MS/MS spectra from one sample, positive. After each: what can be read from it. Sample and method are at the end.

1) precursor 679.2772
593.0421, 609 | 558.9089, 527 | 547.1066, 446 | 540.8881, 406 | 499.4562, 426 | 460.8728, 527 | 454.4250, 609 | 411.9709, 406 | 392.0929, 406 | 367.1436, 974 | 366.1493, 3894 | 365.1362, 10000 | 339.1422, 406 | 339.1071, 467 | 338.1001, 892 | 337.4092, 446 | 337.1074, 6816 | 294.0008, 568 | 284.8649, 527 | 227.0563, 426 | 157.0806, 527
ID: Formula candidates: C30H47O17+, score 0.27; C37H43O12+, score 0.20. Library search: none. Retention time: 1.0 min.

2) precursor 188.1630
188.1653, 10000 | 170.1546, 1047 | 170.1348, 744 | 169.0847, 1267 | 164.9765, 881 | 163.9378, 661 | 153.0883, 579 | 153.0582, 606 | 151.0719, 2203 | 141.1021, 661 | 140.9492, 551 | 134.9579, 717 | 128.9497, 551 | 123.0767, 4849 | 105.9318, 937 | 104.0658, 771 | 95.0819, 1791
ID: Ion formula C10H22NO2+; adduct and structure open. A better scan would help confirm this. Retention time: 2.4 min.

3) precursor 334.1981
321.0957, 574 | 316.1817, 1228 | 281.1331, 574 | 270.1476, 1763 | 248.1730, 574 | 247.1658, 4595 C11H23N2O4+ (loss of C3H5NO2) | 242.1293, 634 | 229.1566, 1030 | 212.0699, 753 | 183.1051, 990 | 175.0707, 2416 C6H11N2O4+ | 173.1307, 1763 C13H17+ | 161.1348, 911 | 160.1311, 9189 C8H18NO2+ | 149.0573, 10000 | 147.0741, 2278 C5H11N2O3+ | 147.0355, 594 | 129.0610, 594 | 109.0582, 574 | 105.0269, 555 | 102.0522, 673 | 86.0926, 3843
ID: C14H28N3O6+; most likely C14H27N3O6 as [M+H]+. No structure assigned. A better scan would help confirm this. Confidence 0.89. Retention time: 2.5 min.
Ranked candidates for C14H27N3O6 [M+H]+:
- CCOC(=O)C(CC(C)C)NC(=O)C(CO)NC(=O)C(N)CO (in silico), p=10%
- not listed, p=90%

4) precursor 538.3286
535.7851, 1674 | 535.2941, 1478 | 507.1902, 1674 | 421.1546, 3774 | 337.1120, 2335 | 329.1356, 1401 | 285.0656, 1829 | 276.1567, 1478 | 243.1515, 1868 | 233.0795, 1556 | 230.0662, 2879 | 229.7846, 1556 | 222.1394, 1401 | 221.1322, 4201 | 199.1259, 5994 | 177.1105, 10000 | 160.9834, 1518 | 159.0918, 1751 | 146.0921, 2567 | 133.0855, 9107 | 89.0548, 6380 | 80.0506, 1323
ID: By mass alone: 80.0506 C5H6N+. No confident formula. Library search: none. Retention time: 3.0 min.

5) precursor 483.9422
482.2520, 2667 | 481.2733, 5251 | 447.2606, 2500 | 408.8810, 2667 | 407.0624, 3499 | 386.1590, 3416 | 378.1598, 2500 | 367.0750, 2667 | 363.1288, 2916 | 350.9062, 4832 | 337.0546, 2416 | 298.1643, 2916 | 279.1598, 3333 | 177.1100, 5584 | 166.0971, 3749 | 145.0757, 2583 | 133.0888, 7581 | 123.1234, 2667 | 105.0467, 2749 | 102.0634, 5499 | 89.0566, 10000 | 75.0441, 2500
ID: By mass alone: 75.0441 C3H7O2+. No confident formula. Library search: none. Retention time: 3.1 min.

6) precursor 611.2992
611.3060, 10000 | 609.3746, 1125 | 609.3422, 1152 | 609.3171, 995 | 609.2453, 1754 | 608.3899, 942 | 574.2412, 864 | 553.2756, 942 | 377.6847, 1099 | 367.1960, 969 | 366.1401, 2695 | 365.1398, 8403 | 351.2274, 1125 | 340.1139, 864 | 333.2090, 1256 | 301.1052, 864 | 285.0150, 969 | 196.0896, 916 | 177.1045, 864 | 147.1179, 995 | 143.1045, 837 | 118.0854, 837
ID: Best ion formula, uncertain: C29H48NaO12+. This ion alone may not settle the call. Retention time: 3.9 min.

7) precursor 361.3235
361.3219, 10000 C23H41N2O+ precursor | 359.2965, 787 | 359.2097, 818 | 359.1786, 594 | 343.2495, 353 | 317.2645, 1060 | 316.2647, 7017 C21H34NO+ (loss of C2H7N) | 316.2197, 321 | 261.1471, 321 | 255.1361, 321 | 201.1445, 385 | 187.1461, 369 C14H19+ | 179.0694, 803 | 178.0771, 498 | 164.0750, 450 | 163.0723, 1365 | 158.0869, 369 | 154.9276, 369 | 151.0613, 546 | 136.9150, 337 | 121.0251, 417 | 114.9592, 337
ID: Best ion formula, uncertain: C23H41N2O+. A better scan would help confirm this. Confidence 0.90. Retention time: 4.1 min.

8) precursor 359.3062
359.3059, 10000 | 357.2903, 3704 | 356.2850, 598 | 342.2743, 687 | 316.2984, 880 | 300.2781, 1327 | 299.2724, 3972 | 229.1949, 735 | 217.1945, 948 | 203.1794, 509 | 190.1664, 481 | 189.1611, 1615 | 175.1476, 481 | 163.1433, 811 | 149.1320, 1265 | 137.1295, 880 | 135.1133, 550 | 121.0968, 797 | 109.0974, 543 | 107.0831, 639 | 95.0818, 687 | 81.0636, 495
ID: Losses from the precursor: HNCO to 316.2984. Formula candidates: C23H39N2O+, score 0.51. If right, neutral C23H38N2O, [M+H]+. If C23H39N2O+: fragment formulas: 342.2743 C23H36NO+, 316.2984 C22H38N+, 299.2724 C22H35+, 229.1949 C17H25+, 217.1945 C16H25+, 203.1794 C15H23+, 189.1611 C14H21+, 175.1476 C13H19+, 149.1320 C11H17+. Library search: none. Retention time: 5.0 min.

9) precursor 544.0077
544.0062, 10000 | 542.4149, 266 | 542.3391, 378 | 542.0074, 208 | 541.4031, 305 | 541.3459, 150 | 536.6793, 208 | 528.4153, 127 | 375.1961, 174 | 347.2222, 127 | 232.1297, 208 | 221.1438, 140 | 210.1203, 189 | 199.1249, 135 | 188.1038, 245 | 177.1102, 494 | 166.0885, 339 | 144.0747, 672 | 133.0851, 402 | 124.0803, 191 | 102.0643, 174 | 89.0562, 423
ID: By mass alone: 144.0747 C5H10N3O2+, 102.0643 C3H8N3O+. No confident formula. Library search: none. Retention time: 5.4 min.

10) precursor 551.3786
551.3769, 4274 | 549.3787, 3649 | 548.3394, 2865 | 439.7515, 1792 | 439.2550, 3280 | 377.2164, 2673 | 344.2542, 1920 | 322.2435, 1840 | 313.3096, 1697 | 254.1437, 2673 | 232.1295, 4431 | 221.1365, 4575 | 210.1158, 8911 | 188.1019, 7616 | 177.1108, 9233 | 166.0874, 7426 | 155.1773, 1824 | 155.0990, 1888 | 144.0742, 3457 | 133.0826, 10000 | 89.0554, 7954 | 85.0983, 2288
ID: By mass alone: 155.1773 C11H23+. No confident formula. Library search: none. Retention time: 5.5 min.

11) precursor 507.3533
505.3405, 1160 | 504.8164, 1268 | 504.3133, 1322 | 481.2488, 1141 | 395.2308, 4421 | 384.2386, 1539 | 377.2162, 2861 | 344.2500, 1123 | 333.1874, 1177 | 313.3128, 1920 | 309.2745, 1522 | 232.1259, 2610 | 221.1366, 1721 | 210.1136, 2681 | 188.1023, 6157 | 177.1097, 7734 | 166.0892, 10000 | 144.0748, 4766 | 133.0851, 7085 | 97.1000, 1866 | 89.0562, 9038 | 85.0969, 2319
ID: By mass alone: 144.0748 C5H10N3O2+, 97.1000 C7H13+. No confident formula. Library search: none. Retention time: 5.5 min.

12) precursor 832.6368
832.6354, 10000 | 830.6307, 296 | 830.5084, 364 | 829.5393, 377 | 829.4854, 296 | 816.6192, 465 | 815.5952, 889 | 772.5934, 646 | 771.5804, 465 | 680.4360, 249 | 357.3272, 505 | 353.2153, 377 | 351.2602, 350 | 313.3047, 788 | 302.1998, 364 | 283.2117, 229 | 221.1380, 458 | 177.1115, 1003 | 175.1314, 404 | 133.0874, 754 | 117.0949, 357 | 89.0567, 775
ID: Best ion formula, uncertain: C42H90NO14+. This ion alone may not settle the call. Retention time: 5.6 min.

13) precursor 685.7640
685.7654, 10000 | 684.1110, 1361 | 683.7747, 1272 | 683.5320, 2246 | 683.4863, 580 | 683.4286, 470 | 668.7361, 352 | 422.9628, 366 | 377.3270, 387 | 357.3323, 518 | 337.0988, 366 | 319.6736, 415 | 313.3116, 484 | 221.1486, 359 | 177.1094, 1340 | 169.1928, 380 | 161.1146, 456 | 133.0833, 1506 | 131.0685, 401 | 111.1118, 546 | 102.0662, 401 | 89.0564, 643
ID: Losses from the precursor: NH3 to 668.7361. By mass alone: 169.1928 C12H25+. No confident formula. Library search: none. Retention time: 5.6 min.

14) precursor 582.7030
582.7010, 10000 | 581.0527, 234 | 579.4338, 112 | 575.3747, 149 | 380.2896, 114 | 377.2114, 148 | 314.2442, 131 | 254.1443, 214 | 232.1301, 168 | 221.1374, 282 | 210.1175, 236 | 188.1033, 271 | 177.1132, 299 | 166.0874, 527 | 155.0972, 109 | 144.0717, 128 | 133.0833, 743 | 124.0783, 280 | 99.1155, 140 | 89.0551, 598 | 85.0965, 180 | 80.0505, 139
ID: By mass alone: 99.1155 C7H15+, 80.0505 C5H6N+. No confident formula. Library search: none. Retention time: 5.7 min.

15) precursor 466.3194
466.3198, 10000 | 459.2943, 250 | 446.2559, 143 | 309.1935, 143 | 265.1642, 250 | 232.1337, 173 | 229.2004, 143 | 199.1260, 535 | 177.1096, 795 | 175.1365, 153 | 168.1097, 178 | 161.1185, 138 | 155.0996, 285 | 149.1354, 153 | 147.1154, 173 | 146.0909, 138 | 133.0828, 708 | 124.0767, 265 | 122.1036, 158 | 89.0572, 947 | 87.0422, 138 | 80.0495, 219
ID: By mass alone: 124.0767 C7H10NO+, 87.0422 C4H7O2+, 80.0495 C5H6N+. No confident formula. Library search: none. Retention time: 6.0 min.

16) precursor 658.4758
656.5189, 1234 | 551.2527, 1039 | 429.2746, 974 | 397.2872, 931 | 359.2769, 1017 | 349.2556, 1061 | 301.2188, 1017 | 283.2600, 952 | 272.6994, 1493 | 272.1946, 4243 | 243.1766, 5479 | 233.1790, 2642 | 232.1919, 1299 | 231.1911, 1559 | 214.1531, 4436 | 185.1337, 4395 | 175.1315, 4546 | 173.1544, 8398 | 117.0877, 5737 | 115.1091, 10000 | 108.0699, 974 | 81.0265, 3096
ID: By mass alone: 173.1544 C10H21O2+. No confident formula. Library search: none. Retention time: 6.6 min.

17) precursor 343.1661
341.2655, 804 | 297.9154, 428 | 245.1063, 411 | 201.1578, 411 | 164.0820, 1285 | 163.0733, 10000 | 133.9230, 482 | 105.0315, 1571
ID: Formula candidates: C19H23N2O4+, score 0.38. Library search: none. Retention time: 7.1 min.

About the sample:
Sample origin: Homo sapiens
MS platform: maXis
Study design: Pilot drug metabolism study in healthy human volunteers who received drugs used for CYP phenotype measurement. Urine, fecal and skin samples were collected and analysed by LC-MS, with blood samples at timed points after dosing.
Clinical group: healthy
Material: skin
Dataset: DrugMetabolism
Tags: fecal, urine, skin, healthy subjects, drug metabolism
